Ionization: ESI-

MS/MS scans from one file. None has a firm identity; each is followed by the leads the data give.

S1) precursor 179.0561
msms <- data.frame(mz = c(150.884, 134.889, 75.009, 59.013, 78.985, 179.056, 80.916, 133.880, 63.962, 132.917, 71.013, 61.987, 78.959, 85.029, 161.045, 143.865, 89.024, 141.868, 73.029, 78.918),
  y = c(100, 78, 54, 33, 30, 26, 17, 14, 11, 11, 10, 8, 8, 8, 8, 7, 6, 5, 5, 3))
C6H11O6-; most likely C6H12O6 as [M-H]-. No structure assigned. Some main peaks are unassigned, so the spectrum may be mixed.

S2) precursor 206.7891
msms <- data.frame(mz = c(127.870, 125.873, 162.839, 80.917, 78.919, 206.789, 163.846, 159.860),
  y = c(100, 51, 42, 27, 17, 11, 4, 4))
Likely inorganic or metal-containing ion. Confidence 0.80.

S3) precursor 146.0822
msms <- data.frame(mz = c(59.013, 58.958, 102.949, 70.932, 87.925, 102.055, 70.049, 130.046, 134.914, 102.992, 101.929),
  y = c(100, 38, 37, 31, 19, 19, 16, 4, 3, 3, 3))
C6H12NO3-; most likely C6H13NO3 as [M-H]-. No structure assigned. Some main peaks are unassigned, so the spectrum may be mixed.
